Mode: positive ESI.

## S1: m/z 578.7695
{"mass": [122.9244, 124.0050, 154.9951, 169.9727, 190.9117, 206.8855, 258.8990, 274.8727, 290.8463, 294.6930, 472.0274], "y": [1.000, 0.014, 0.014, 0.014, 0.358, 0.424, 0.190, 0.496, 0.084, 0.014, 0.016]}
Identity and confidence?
Reads as inorganic or metal-containing ion. Confidence 0.80. Retention 1.8 min.

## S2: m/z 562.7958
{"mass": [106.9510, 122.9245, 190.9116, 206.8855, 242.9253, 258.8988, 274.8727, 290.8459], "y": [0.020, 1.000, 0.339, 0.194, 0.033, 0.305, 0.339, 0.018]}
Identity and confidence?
Reads as inorganic or metal-containing ion. Confidence 0.80. Retention 1.8 min.

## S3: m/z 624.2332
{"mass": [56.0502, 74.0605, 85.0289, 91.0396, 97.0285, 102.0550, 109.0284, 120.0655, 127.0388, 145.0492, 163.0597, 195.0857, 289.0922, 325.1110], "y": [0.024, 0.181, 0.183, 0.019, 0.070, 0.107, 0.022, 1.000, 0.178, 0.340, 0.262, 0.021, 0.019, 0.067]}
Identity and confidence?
By mass alone: 120.0655 C4H10NO3+, 102.0550 C4H8NO2+, 97.0285 C5H5O2+, 85.0289 C4H5O2+, 74.0605 C3H8NO+. Candidate ion formulas, none certain: C26H44NO12P2+ (score 0.36, explains 96%). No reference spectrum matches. Retention 1.8 min.

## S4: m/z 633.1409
{"mass": [98.9704, 335.3356, 335.3707, 379.2589, 453.0812, 471.0888, 495.0892, 513.1013, 525.1010, 543.1118, 579.1093, 597.1170, 615.1304, 633.1409], "y": [0.022, 0.043, 0.064, 0.025, 0.032, 0.086, 0.084, 0.101, 0.119, 0.099, 0.072, 0.147, 0.790, 1.000], "assignment": ["", "", "", "", "C21H18NaO10+", "C21H20NaO11+", "C23H20NaO11+", "", "", "", "", "", "C27H28NaO15+", "precursor"]}
Which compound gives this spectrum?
Likely Luteolin 6-C-glucoside 8-C-arabinoside, O=c1cc(-c2ccc(O)c(O)c2)oc2c(C3OC(CO)C(O)C(O)C3O)c(O)c(C3OC(CO)C(O)C(O)C3O)c(O)c12 or a close isomer (C27H30O16, [M+Na]+). Confidence 0.90. Retention 2.1 min.
Structure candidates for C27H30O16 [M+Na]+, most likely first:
  Luteolin 6-C-glucoside 8-C-arabinoside, O=c1cc(-c2ccc(O)c(O)c2)oc2c(C3OC(CO)C(O)C(O)C3O)c(O)c(C3OC(CO)C(O)C(O)C3O)c(O)c12 0.42
  not listed 0.58

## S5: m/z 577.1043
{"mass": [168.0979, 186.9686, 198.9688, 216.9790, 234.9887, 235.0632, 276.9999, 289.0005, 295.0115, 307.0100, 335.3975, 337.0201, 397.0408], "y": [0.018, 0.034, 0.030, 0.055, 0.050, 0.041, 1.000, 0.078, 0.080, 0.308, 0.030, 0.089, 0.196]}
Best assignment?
Mass differences fit C6H12O6 to 397.0408. No formula scored well. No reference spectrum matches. Retention 1.9 min.

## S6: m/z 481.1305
{"mass": [193.0467, 311.0729, 335.0729, 337.0519, 353.0827, 361.0502, 361.0884, 379.0625, 391.0987, 419.0937, 437.1033, 445.1089, 463.1201, 481.1306], "y": [0.093, 0.159, 0.024, 0.032, 0.042, 0.016, 0.056, 0.366, 0.032, 0.024, 0.044, 0.025, 0.104, 1.000], "assignment": ["C8H10NaO4+", "C12H16NaO8+", "C14H16NaO8+", "C13H14NaO9+", "", "", "C16H18NaO8+", "C15H16NaO10+", "C17H20NaO9+", "C18H20NaO10+", "", "", "C20H24NaO11+", "precursor"]}
Identity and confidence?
C20H26NaO12+; most likely C20H26O12 as [M+Na]+. No structure assigned. Confidence 0.84. Retention 3.4 min.

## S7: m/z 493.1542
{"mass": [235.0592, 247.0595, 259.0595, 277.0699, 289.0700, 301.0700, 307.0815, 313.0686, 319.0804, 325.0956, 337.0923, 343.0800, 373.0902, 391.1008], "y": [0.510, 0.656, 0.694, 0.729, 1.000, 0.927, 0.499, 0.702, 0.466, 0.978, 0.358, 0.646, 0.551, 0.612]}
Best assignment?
C20H29O14+; most likely C20H28O14 as [M+H]+. No structure assigned. Retention 3.3 min.

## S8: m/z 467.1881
{"mass": [137.0233, 137.0593, 139.0386, 179.0333, 195.0281, 219.0275, 287.1248, 297.0603, 305.1000, 305.1350, 329.0651, 335.2777, 335.3145, 467.1883], "y": [0.186, 0.075, 0.091, 0.076, 0.059, 0.057, 0.070, 0.052, 0.051, 0.934, 0.075, 0.052, 0.137, 1.000], "assignment": ["C7H5O3+", "C8H9O2+", "C7H7O3+", "C9H7O4+", "C9H7O5+", "C9H8NaO5+", "C15H20NaO4+", "C13H13O8+", "C14H18NaO6+", "C15H22NaO5+", "", "", "", "precursor"]}
Best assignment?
C21H32NaO10+; most likely C21H32O10 as [M+Na]+. No structure assigned. This scan alone may not settle the call. Confidence 0.91. Retention 3.3 min.

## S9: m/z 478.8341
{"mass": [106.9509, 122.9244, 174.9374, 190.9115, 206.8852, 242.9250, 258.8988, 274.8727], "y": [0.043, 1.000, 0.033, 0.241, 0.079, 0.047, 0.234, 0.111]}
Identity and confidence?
Reads as inorganic or metal-containing ion. Confidence 0.80. Retention 1.8 min.

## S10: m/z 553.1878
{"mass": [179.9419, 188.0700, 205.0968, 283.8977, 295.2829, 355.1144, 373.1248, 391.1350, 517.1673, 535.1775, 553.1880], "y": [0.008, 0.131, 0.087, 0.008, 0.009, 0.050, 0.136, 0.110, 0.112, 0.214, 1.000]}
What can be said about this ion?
Mass differences fit H2O to 535.1775, 2 H2O to 517.1673, C6H10O5 to 391.1350, C6H12O6 to 373.1248. Candidate ion formulas, none certain: C21H33N2O15+ (score 0.83, explains 90%). Top candidate: [M+H]+ of C21H32N2O15. If C21H33N2O15+: assigned ions: 535.1775 C21H31N2O14+, 517.1673 C21H29N2O13+, 391.1350 C15H23N2O10+, 373.1248 C15H21N2O9+, 355.1144 C15H19N2O8+, 205.0968 C11H13N2O2+, 188.0700 C11H10NO2+. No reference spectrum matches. Retention 3.4 min.

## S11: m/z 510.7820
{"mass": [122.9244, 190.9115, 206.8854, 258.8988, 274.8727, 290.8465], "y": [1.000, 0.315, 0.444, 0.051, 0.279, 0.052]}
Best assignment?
Reads as inorganic or metal-containing ion. Confidence 0.80. Retention 1.8 min.

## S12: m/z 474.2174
{"mass": [51.9778, 60.0186, 86.0968, 132.1018, 146.9911, 166.0857, 181.0494, 252.9567, 277.0009, 331.1608, 345.1287, 345.3362, 354.0649], "y": [0.016, 0.017, 0.323, 1.000, 0.021, 0.028, 0.120, 0.039, 0.038, 0.022, 0.044, 0.022, 0.022], "assignment": ["", "", "", "", "", "", "C9H9O4+", "", "", "", "", "", ""]}
What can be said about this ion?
Ion formula probably C18H36NO13+. Another ion of the same compound would help confirm this. Confidence 0.64. Retention 2.0 min.

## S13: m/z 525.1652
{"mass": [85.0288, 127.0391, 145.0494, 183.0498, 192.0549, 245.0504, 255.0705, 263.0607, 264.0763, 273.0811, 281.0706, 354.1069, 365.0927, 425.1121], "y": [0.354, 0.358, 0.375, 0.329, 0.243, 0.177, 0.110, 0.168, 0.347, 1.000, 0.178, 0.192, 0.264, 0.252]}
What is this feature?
By mass alone: 127.0391 C6H7O3+, 85.0288 C4H5O2+. No formula scored well. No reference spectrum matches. Retention 1.9 min.

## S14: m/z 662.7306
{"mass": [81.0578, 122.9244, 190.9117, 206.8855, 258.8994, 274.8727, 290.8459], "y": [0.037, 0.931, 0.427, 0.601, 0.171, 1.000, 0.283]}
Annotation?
Reads as inorganic or metal-containing ion. Confidence 0.80. Retention 1.8 min.

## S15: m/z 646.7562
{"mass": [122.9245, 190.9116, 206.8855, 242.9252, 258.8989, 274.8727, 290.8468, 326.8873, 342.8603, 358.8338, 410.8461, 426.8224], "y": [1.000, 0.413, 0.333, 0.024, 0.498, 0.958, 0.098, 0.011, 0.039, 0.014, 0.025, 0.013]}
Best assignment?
Reads as inorganic or metal-containing ion. Confidence 0.80. Retention 1.8 min.

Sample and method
Source: Senna alexandrina
Instrument: Orbitrap Fusion
Setting: botanical garden, adult live plants
Material: flower
Study: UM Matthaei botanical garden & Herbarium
Tags: Plant peptides
MassIVE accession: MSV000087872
